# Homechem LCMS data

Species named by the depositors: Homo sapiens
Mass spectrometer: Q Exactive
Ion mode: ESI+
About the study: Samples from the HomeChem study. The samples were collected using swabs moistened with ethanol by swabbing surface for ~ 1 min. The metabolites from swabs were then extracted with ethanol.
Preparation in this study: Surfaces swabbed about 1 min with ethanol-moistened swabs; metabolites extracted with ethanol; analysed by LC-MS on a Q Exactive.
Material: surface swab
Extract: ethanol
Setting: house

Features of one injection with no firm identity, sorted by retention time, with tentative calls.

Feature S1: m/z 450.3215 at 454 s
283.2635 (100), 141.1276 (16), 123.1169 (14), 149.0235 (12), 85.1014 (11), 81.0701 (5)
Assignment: Likely formula C26H40O5 ([M+NH4]+, ion C26H44NO5+). Likely class: Benzene and substituted derivatives. This scan alone may not settle the call.
Annotated peaks: 81.0701: C6H9+ | 85.1014: C6H13+ | 123.1169: C9H15+ | 141.1276: C9H17O+ | 149.0235: C8H5O3+ | 283.2635: C18H35O2+

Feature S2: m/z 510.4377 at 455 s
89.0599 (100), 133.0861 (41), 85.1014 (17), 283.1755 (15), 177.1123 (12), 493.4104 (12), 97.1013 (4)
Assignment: [M+NH4]+ of C27H56O7; a weak lead is CCCCCCCCCCCCCCCOCCOCCOCCOCCOCCOCCO or something close to it. Likely class: Organooxygen compounds.
Possible structures for C27H56O7 [M+NH4]+ (probability): CCCCCCCCCCCCCCCOCCOCCOCCOCCOCCOCCO 0.51 | something else 0.49
Annotated peaks: 85.1014: C6H13+ | 97.1013: C7H13+ | 283.1755: C12H27O7+ | 493.4104: C27H57O7+

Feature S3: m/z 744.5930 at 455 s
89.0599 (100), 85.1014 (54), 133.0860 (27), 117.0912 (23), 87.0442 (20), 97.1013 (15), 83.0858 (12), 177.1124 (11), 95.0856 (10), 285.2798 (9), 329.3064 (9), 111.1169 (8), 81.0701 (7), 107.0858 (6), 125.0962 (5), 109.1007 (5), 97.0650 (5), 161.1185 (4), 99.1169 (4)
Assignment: By mass alone: 133.0860 C6H13O3+, 125.0962 C8H13O+, 117.0912 C6H13O2+, 111.1169 C8H15+, 107.0858 C8H11+, 97.1013 C7H13+, 95.0856 C7H11+, 89.0599 C4H9O2+, 87.0442 C4H7O2+, 85.1014 C6H13+, 83.0858 C6H11+, 81.0701 C6H9+.

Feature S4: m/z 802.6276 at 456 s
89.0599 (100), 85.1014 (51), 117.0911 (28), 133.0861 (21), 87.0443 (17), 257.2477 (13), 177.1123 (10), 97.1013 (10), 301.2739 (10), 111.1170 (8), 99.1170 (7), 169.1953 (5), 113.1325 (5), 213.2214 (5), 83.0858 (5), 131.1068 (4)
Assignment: [M+NH4]+ of C41H84O13; a weak lead is CCCCCCCCCCCCCCCCCOCCOCCOCCOCCOCCOCCOCCOCCOCCOCCOCCOCCO or something close to it. Likely class: Organooxygen compounds.
Annotated peaks: 83.0858: C6H11+ | 85.1014: C6H13+ | 87.0443: C4H7O2+ | 89.0599: C4H9O2+ | 97.1013: C7H13+ | 99.1170: C7H15+ | 111.1170: C8H15+ | 113.1325: C8H17+ | 117.0911: C6H13O2+ | 131.1068: C7H15O2+ | 133.0861: C6H13O3+ | 169.1953: C12H25+ | 177.1123: C8H17O4+ | 213.2214: C14H29O+ | 257.2477: C16H33O2+ | 301.2739: C18H37O3+

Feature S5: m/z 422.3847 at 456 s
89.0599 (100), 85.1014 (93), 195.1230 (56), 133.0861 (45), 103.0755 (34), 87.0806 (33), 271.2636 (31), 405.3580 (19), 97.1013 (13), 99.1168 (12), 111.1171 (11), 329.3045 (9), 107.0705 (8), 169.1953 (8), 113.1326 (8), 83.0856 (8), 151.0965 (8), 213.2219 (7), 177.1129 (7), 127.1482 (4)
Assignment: [M+NH4]+ of C23H48O5; a weak lead is 2-[2-[2-(2-pentadecoxyethoxy)ethoxy]ethoxy]ethanol, CCCCCCCCCCCCCCCOCCOCCOCCOCCO or something close to it. Likely class: Organooxygen compounds.
Possible structures for C23H48O5 [M+NH4]+ (probability): 2-[2-[2-(2-pentadecoxyethoxy)ethoxy]ethoxy]ethanol, CCCCCCCCCCCCCCCOCCOCCOCCOCCO 0.52 | something else 0.48
Annotated peaks: 83.0856: C6H11+ | 85.1014: C6H13+ | 87.0806: C5H11O+ | 97.1013: C7H13+ | 99.1168: C7H15+ | 103.0755: C5H11O2+ | 107.0705: C4H11O3+ | 111.1171: C8H15+ | 113.1326: C8H17+ | 127.1482: C9H19+ | 151.0965: C6H15O4+ | 169.1953: C12H25+ | 195.1230: C8H19O5+ | 213.2219: C14H29O+ | 329.3045: C20H41O3+ | 405.3580: C23H49O5+

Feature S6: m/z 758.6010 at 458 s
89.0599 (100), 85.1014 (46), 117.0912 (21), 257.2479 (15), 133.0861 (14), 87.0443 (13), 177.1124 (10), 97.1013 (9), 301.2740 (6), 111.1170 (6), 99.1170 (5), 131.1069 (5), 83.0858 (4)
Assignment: [M+NH4]+ of C39H80O12; a weak lead is CCCCCCCCCCCCCCCCCOCCOCCOCCOCCOCCOCCOCCOCCOCCOCCOCCO or something close to it. Likely class: Organooxygen compounds.
Annotated peaks: 83.0858: C6H11+ | 85.1014: C6H13+ | 87.0443: C4H7O2+ | 89.0599: C4H9O2+ | 97.1013: C7H13+ | 99.1170: C7H15+ | 111.1170: C8H15+ | 117.0912: C6H13O2+ | 131.1069: C7H15O2+ | 133.0861: C6H13O3+ | 177.1124: C8H17O4+ | 257.2479: C16H33O2+ | 301.2740: C18H37O3+

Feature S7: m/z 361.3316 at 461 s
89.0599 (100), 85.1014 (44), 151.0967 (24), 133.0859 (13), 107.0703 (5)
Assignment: [M+H]+ of C21H44O4; probably 2-[2-(2-pentadecoxyethoxy)ethoxy]ethanol, CCCCCCCCCCCCCCCOCCOCCOCCO or a near isomer. Likely class: Organooxygen compounds.
Possible structures for C21H44O4 [M+H]+ (probability): 2-[2-(2-pentadecoxyethoxy)ethoxy]ethanol, CCCCCCCCCCCCCCCOCCOCCOCCO 0.74 | something else 0.26
Annotated peaks: 85.1014: C6H13+ | 107.0703: C4H11O3+ | 151.0967: C6H15O4+

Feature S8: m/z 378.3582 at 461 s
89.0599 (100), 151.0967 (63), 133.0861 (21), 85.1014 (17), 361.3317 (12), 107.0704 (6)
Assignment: [M+NH4]+ of C21H44O4; a weak lead is 2-[2-(2-pentadecoxyethoxy)ethoxy]ethanol, CCCCCCCCCCCCCCCOCCOCCOCCO or something close to it. Likely class: Organooxygen compounds.
Possible structures for C21H44O4 [M+NH4]+ (probability): 2-[2-(2-pentadecoxyethoxy)ethoxy]ethanol, CCCCCCCCCCCCCCCOCCOCCOCCO 0.66 | something else 0.34
Annotated peaks: 85.1014: C6H13+ | 107.0704: C4H11O3+ | 151.0967: C6H15O4+ | 361.3317: C21H45O4+

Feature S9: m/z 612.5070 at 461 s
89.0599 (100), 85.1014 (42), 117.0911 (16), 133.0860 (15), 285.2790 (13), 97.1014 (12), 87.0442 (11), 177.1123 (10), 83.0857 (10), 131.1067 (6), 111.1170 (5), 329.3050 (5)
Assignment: [M+NH4]+ of C32H66O9; a weak lead is CCCCCCCCCCCCCCCCOCCOCCOCCOCCOCCOCCOCCOCCO or something close to it. Likely class: Organooxygen compounds.
Annotated peaks: 83.0857: C6H11+ | 85.1014: C6H13+ | 87.0442: C4H7O2+ | 97.1014: C7H13+ | 111.1170: C8H15+ | 117.0911: C6H13O2+ | 131.1067: C7H15O2+ | 285.2790: C18H37O2+ | 329.3050: C20H41O3+

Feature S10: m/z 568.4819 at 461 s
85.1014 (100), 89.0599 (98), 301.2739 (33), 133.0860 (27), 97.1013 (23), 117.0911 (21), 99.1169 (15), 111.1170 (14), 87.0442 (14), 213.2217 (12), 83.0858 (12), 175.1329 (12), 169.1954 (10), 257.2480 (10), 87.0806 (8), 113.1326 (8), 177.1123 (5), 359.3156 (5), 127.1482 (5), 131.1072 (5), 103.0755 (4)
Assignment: [M+NH4]+ of C30H62O8; a weak lead is CCCCCCCCCCCCOCC(C)OCC(C)OCC(C)OCC(C)OCCOCCOCCO or something close to it. Likely class: Organooxygen compounds.
Annotated peaks: 83.0858: C6H11+ | 85.1014: C6H13+ | 87.0442: C4H7O2+ | 87.0806: C5H11O+ | 97.1013: C7H13+ | 99.1169: C7H15+ | 103.0755: C5H11O2+ | 111.1170: C8H15+ | 113.1326: C8H17+ | 117.0911: C6H13O2+ | 127.1482: C9H19+ | 131.1072: C7H15O2+ | 169.1954: C12H25+ | 175.1329: C9H19O3+ | 213.2217: C14H29O+ | 257.2480: C16H33O2+ | 301.2739: C18H37O3+

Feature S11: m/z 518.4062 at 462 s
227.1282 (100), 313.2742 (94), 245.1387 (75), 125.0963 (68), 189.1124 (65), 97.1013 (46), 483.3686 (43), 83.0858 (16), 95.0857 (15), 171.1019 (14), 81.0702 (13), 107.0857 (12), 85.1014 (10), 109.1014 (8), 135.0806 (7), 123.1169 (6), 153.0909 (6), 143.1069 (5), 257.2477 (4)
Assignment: Ion formula probably C28H56NO7+.
Annotated peaks: 81.0702: C6H9+ | 83.0858: C6H11+ | 85.1014: C6H13+ | 95.0857: C7H11+ | 97.1013: C7H13+ | 107.0857: C8H11+ | 109.1014: C8H13+ | 123.1169: C9H15+ | 125.0963: C8H13O+ | 135.0806: C9H11O+ | 143.1069: C8H15O2+ | 153.0909: C9H13O2+ | 171.1019: C9H15O3+ | 189.1124: C9H17O4+ | 227.1282: C12H19O4+ | 245.1387: C12H21O5+ | 257.2477: C16H33O2+ | 313.2742: C19H37O3+ | 483.3686: C28H51O6+

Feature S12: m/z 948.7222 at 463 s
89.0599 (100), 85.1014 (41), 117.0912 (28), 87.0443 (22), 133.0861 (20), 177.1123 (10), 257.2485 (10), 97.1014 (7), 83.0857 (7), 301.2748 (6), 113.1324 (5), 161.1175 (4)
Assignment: Likely formula C48H98O16 ([M+NH4]+, ion C48H102NO16+).
Possible structures for C48H98O16 [M+NH4]+ (probability): CCCCCCCCCCCCCCCCCCOCCOCCOCCOCCOCCOCCOCCOCCOCCOCCOCCOCCOCCOCCOCCO 0.48 | something else 0.52
Annotated peaks: 83.0857: C6H11+ | 85.1014: C6H13+ | 87.0443: C4H7O2+ | 89.0599: C4H9O2+ | 97.1014: C7H13+ | 113.1324: C8H17+ | 117.0912: C6H13O2+ | 133.0861: C6H13O3+ | 161.1175: C8H17O3+ | 177.1123: C8H17O4+ | 257.2485: C16H33O2+ | 301.2748: C18H37O3+

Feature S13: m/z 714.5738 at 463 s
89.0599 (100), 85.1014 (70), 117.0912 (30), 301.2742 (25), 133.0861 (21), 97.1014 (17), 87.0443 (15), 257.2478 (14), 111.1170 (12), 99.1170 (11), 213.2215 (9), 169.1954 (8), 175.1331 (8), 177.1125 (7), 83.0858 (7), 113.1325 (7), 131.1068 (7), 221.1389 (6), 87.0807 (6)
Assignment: [M+NH4]+ of C37H76O11; a weak lead is CCCCCCCCCCCCCCCCCOCCOCCOCCOCCOCCOCCOCCOCCOCCOCCO or something close to it. Likely class: Organooxygen compounds.
Annotated peaks: 83.0858: C6H11+ | 85.1014: C6H13+ | 87.0443: C4H7O2+ | 87.0807: C5H11O+ | 97.1014: C7H13+ | 99.1170: C7H15+ | 111.1170: C8H15+ | 113.1325: C8H17+ | 117.0912: C6H13O2+ | 131.1068: C7H15O2+ | 169.1954: C12H25+ | 175.1331: C9H19O3+ | 213.2215: C14H29O+ | 257.2478: C16H33O2+ | 301.2742: C18H37O3+

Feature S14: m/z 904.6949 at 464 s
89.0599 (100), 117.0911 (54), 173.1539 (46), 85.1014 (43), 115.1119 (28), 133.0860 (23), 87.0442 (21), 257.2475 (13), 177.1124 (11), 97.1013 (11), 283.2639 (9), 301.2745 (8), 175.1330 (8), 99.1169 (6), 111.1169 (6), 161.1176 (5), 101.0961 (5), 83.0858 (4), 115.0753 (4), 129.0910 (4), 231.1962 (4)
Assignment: Likely formula C46H94O15 ([M+NH4]+, ion C46H98NO15+).
Annotated peaks: 83.0858: C6H11+ | 85.1014: C6H13+ | 87.0442: C4H7O2+ | 89.0599: C4H9O2+ | 97.1013: C7H13+ | 99.1169: C7H15+ | 101.0961: C6H13O+ | 111.1169: C8H15+ | 115.0753: C6H11O2+ | 115.1119: C7H15O+ | 117.0911: C6H13O2+ | 129.0910: C7H13O2+ | 133.0860: C6H13O3+ | 161.1176: C8H17O3+ | 173.1539: C10H21O2+ | 175.1330: C9H19O3+ | 177.1124: C8H17O4+ | 231.1962: C13H27O3+ | 257.2475: C16H33O2+ | 283.2639: C18H35O2+ | 301.2745: C18H37O3+

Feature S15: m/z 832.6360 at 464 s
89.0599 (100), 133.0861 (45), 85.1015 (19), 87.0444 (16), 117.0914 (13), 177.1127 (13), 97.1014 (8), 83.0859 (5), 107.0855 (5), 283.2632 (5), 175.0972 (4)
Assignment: [M+NH4]+ of C42H86O14; a weak lead is CCCCCCCCCCCCCCCCOCCOCCOCCOCCOCCOCCOCCOCCOCCOCCOCCOCCOCCO or something close to it. Likely class: Organooxygen compounds.
Annotated peaks: 83.0859: C6H11+ | 85.1015: C6H13+ | 87.0444: C4H7O2+ | 89.0599: C4H9O2+ | 97.1014: C7H13+ | 107.0855: C8H11+ | 117.0914: C6H13O2+ | 133.0861: C6H13O3+ | 175.0972: C8H15O4+ | 177.1127: C8H17O4+ | 283.2632: C18H35O2+

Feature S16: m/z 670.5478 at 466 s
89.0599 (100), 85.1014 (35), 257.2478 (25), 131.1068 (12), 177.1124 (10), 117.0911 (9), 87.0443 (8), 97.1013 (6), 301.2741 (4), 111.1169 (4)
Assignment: [M+NH4]+ of C35H72O10; a weak lead is CCCCCCCCCCCCCCOCC(C)OCC(C)OCC(C)OCCOCCOCCOCCOCCOCCO or something close to it. Likely class: Organooxygen compounds.
Annotated peaks: 85.1014: C6H13+ | 87.0443: C4H7O2+ | 97.1013: C7H13+ | 111.1169: C8H15+ | 117.0911: C6H13O2+ | 131.1068: C7H15O2+ | 257.2478: C16H33O2+ | 301.2741: C18H37O3+
